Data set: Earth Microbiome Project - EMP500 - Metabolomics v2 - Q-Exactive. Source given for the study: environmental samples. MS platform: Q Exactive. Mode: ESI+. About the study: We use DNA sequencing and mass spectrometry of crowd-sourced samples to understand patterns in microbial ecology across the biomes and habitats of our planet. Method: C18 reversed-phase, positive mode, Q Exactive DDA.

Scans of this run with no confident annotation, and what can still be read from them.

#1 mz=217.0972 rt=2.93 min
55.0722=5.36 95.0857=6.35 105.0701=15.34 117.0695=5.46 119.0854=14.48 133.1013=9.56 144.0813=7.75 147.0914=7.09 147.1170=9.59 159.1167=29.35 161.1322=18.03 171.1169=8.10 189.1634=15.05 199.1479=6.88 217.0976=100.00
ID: Composition C12H13N2O2+; not identified further. Another ion of the same compound would help confirm this.

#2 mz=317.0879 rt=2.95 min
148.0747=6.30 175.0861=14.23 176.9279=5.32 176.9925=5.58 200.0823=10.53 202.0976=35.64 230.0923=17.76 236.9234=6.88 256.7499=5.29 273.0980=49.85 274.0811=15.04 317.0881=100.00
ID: Ion C14H13N4O5+, likely [M+H]+ of C14H12N4O5; structure open. Confidence 0.86.
Peak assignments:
- 317.0881 C14H13N4O5+ (precursor)
- 273.0980 C13H13N4O3+ loss of CO2
- 230.0923 C12H12N3O2+ loss of C2HNO3
- 202.0976 C11H12N3O+ loss of C3HNO4
- 200.0823 C11H10N3O+ loss of C3H3NO4
- 175.0861 C10H11N2O+ loss of C4H2N2O4

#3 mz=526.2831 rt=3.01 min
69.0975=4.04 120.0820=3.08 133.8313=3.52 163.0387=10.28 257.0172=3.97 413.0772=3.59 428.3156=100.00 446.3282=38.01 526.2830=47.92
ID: Tentative composition C27H44NO7S+. Confidence 0.73.
Peak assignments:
- 526.2830 C27H44NO7S+ (precursor)
- 428.3156 C27H42NO3+ loss of H2O4S
- 163.0387 C9H7O3+

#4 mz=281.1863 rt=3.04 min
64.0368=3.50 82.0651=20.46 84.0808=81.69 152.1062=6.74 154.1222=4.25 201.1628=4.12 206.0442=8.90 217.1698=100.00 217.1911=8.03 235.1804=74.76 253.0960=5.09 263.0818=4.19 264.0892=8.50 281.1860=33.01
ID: Tentative composition C15H25N2O3+. Confidence 0.62.
Peak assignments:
- 281.1860 C15H25N2O3+ (precursor)
- 235.1804 C14H23N2O+ loss of CH2O2
- 217.1698 C14H21N2+ loss of CH2O2 + H2O
- 154.1222 C9H16NO+ loss of C6H9NO2
- 152.1062 C9H14NO+ loss of C6H11NO2
- 84.0808 C5H10N+ loss of C10H15NO3
- 82.0651 C5H8N+ loss of C10H17NO3

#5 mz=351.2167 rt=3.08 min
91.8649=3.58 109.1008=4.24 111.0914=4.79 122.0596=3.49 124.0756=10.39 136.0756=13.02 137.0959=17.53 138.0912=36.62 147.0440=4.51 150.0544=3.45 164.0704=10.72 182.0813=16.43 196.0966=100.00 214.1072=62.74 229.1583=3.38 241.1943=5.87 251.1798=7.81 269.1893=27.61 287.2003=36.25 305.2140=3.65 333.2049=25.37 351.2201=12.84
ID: Composition C20H31O5+; not identified further. Another ion of the same compound would help confirm this. Much of the strong signal is not assigned to this ion.

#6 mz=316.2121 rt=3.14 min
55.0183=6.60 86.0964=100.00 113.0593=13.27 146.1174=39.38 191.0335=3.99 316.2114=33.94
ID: Ion C16H30NO5+, likely [M+H]+ of C16H29NO5; structure open. A better scan would help confirm this. Confidence 0.82.
Peak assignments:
- 316.2114 C16H30NO5+ (precursor)
- 146.1174 C7H16NO2+ loss of C9H14O3
- 113.0593 C6H9O2+
- 86.0964 C5H12N+
- 55.0183 C3H3O+
Ranked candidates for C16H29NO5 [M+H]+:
- CC(C)CC(NC(=O)CCCCCCCCC(=O)O)C(=O)O (in silico) (0.08)
- CCC(C)C(NC(=O)CCCCCCCCC(=O)O)C(=O)O (in silico) (0.04)
- other (0.88)

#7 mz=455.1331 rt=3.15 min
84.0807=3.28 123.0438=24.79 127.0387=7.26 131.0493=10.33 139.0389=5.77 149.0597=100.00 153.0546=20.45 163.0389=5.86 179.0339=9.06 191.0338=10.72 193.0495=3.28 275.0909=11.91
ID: Tentative composition C24H23O9+. Confidence 0.50.
Peak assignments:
- 275.0909 C15H15O5+ loss of C9H8O4
- 191.0338 C10H7O4+
- 179.0339 C9H7O4+
- 163.0389 C9H7O3+
- 153.0546 C8H9O3+
- 149.0597 C9H9O2+
- 139.0389 C7H7O3+
- 131.0493 C9H7O+
- 127.0387 C6H7O3+
- 123.0438 C7H7O2+

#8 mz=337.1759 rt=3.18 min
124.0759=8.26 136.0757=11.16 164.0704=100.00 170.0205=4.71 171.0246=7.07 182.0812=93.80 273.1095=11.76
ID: Ion C17H25N2O5+, likely [M+H]+ of C17H24N2O5; structure open. A better scan would help confirm this. Confidence 0.76.
Peak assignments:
- 182.0812 C9H12NO3+ loss of C8H13NO2
- 164.0704 C9H10NO2+ loss of C8H15NO3
- 136.0757 C8H10NO+
- 124.0759 C7H10NO+

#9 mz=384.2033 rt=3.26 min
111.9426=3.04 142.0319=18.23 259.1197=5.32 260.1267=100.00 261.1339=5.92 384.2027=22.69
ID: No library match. No formula scored well.

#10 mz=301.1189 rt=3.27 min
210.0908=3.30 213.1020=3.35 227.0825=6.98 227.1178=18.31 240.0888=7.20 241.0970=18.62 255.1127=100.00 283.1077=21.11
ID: Ion C16H17N2O4+, likely [M+H]+ of C16H16N2O4; structure open. Confidence 0.84.
Peak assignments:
- 283.1077 C16H15N2O3+ loss of H2O
- 255.1127 C15H15N2O2+ loss of CH2O2
- 241.0970 C14H13N2O2+ loss of C2H4O2
- 227.1178 C14H15N2O+ loss of C2H2O3
Ranked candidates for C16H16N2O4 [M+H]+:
- C=CC1=C(C)C(=CC2=C(C)C(=CCC(=O)O)C(=O)N2)NC1=O (in silico) (0.05)
- C=CC1=C(C)C(=O)NC1=CC1=C(C)C(=CCC(=O)O)C(=O)N1 (in silico) (0.05)
- other (0.90)

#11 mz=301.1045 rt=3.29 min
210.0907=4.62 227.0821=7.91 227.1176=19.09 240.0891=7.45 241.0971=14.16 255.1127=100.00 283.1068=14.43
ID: Composition C15H18NaO5+; not identified further. Another ion of the same compound would help confirm this. Much of the strong signal is not assigned to this ion.

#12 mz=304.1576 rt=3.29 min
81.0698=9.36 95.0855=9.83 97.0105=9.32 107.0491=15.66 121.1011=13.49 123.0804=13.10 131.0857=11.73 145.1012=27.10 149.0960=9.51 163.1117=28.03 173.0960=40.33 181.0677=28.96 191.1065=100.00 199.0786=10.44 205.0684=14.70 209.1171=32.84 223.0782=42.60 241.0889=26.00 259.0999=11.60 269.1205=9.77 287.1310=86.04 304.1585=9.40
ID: Composition C14H26NO4S+; not identified further. A better scan would help confirm this. Confidence 0.97.
Peak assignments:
- 304.1585 C14H26NO4S+ (precursor)
- 287.1310 C14H23O4S+ loss of NH3
- 269.1205 C14H21O3S+ loss of H2O + NH3
- 259.0999 C12H19O4S+ loss of C2H7N
- 241.0889 C12H17O3S+ loss of C2H9NO
- 223.0782 C12H15O2S+ loss of C2H11NO2
- 209.1171 C12H17O3+ loss of C2H9NOS
- 205.0684 C12H13OS+ loss of C2H13NO3
- 199.0786 C10H15O2S+ loss of C4H11NO2
- 191.1065 C12H15O2+ loss of C2H11NO2S
- 173.0960 C12H13O+ loss of C2H13NO3S
- 163.1117 C11H15O+ loss of C3H11NO3S
- 149.0960 C10H13O+ loss of C4H13NO3S
- 145.1012 C11H13+ loss of C3H13NO4S
- 131.0857 C10H11+ loss of C4H15NO4S
- 123.0804 C8H11O+ loss of C6H15NO3S
- 121.1011 C9H13+ loss of C5H13NO4S
- 107.0491 C7H7O+ loss of C7H19NO3S
- 97.0105 C5H5S+
- 95.0855 C7H11+
- 81.0698 C6H9+

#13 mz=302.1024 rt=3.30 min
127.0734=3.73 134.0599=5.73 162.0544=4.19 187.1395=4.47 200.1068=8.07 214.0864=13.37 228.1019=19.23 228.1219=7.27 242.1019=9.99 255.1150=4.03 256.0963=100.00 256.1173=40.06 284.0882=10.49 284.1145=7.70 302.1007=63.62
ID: Ion C16H16NO5+, likely [M+H]+ of C16H15NO5; structure open. Confidence 0.84.
Peak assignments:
- 302.1007 C16H16NO5+ (precursor)
- 256.0963 C15H14NO3+ loss of CH2O2
- 228.1019 C14H14NO2+ loss of C2H2O3
- 214.0864 C13H12NO2+ loss of C3H4O3
- 200.1068 C13H14NO+ loss of C3H2O4
- 162.0544 C9H8NO2+ loss of C7H8O3
- 134.0599 C8H8NO+ loss of C8H8O4

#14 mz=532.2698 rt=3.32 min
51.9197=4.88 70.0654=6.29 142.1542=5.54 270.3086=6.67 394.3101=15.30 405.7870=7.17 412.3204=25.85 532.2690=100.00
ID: Tentative composition C27H43NNaO6S+. Another ion of the same compound would help confirm this.

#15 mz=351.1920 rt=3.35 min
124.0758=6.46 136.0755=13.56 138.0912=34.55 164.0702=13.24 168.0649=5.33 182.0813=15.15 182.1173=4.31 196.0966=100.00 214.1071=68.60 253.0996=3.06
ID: Tentative composition C18H27N2O5+. A better scan would help confirm this. Confidence 0.61.
Peak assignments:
- 214.1071 C10H16NO4+ loss of C8H11NO
- 196.0966 C10H14NO3+ loss of C8H13NO2
- 182.1173 C10H16NO2+ loss of C8H11NO3
- 182.0813 C9H12NO3+ loss of C9H15NO2
- 168.0649 C8H10NO3+ loss of C10H17NO2
- 164.0702 C9H10NO2+ loss of C9H17NO3
- 138.0912 C8H12NO+
- 136.0755 C8H10NO+
- 124.0758 C7H10NO+
